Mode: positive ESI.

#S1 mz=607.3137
dominant [> 33 %]:
301.1550 [C17H21N2O3+]
intermediate [8–33 %]:
180.1024 [C10H14NO2+], 302.1584
minor [≤ 8 %]:
273.1601, 287.1393 [C16H19N2O3+], 305.1501 [C16H21N2O4+]
Assignment: Ion formula probably C33H43N4O7+. Retention 4.0 min.

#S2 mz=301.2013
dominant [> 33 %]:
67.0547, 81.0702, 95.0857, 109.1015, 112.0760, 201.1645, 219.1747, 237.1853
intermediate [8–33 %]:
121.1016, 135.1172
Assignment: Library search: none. No formula scored well. Mass differences fit CH2O2 + H2O to 237.1853. Small ions: 135.1172 C10H15+, 121.1016 C9H13+, 112.0760 C6H10NO+, 109.1015 C8H13+, 95.0857 C7H11+, 81.0702 C6H9+, 67.0547 C5H7+. Retention 4.1 min.

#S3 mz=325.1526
dominant [> 33 %]:
325.1525 [C17H22N2NaO3+ precursor]
minor [≤ 8 %]:
81.0701 [C6H9+], 107.0856 [C8H11+], 109.1013 [C8H13+], 121.1014 [C9H13+], 133.1016 [C10H13+ (C7H9N2NaO3 lost)], 273.1847, 289.1792, 291.1953, 303.0889
Assignment: C17H22N2NaO3+; most likely C17H22N2O3 as [M+Na]+. No structure assigned. This ion alone may not settle the call. Retention 4.0 min.

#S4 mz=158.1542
dominant [> 33 %]:
102.0916 [C5H12NO+ (C4H8 lost)], 158.1542 [C9H20NO+ precursor]
intermediate [8–33 %]:
57.0704 [C4H9+ (C5H11NO lost)], 90.9768
minor [≤ 8 %]:
103.0949, 106.9922, 113.9640, 125.0030, 128.9512, 131.9746
Assignment: C9H20NO+; most likely C9H19NO as [M+H]+. No structure assigned. Retention 4.1 min.
Ranked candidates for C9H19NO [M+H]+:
11% N-(2-methylpropyl)pentanamide, CCCCC(=O)NCC(C)C
8% 3-methyl-N-(2-methylpropyl)butanamide, CC(C)CNC(=O)CC(C)C
4% N,N-dibutylformamide, CCCCN(C=O)CCCC
77% other

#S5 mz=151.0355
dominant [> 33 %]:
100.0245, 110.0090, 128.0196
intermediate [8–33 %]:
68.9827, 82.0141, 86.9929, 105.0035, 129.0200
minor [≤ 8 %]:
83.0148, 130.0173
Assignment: Reads as magnesium adduct ion (MgC5H7N2O2+). Retention 4.1 min.

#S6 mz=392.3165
dominant [> 33 %]:
149.0236 [C8H5O3+], 357.2792 [C24H37O2+ (H2O + NH3 lost)], 374.3057 [C24H40NO2+ (H2O lost)], 375.3092, 392.3164 [C24H42NO3+ precursor]
intermediate [8–33 %]:
81.0701 [C6H9+], 109.1014 [C8H13+], 135.1172 [C10H15+], 147.1172 [C11H15+], 358.2826
Assignment: [M+H]+ of C24H41NO3; a weak lead is CC(CCC(=O)O)C1CCC2C3C(O)CC4CC(N)CCC4(C)C3CCC12C or something close to it. Retention 4.0 min.
Ranked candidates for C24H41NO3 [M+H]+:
12% CC(CCC(=O)O)C1CCC2C3C(O)CC4CC(N)CCC4(C)C3CCC12C
8% CC(CCC(=O)O)C1CCC2C3CCC4CC(N)CCC4(C)C3CC(O)C12C
80% other

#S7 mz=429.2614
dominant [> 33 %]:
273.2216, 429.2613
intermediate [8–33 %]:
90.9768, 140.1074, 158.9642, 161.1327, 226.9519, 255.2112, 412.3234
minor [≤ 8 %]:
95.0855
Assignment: Ion formula probably C24H38NaO5+. This scan alone may not settle the call. Retention 4.0 min.

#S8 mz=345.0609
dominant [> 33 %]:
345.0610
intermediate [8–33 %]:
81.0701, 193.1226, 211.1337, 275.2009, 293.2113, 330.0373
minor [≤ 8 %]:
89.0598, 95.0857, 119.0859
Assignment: The ion is C17H13O8+. This scan alone may not settle the call. Retention 4.1 min.

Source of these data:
Organism: Homo sapiens
MS platform: Q Exactive
Study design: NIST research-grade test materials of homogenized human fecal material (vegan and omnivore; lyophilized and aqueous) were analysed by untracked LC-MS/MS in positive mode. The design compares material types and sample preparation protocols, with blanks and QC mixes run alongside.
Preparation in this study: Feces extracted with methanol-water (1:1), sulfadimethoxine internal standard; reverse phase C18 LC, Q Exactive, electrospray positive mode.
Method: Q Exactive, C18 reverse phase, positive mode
Extract: methanol-water (1:1)
Material: feces
Treatment: vegan diet
Material form: aqueous
Project: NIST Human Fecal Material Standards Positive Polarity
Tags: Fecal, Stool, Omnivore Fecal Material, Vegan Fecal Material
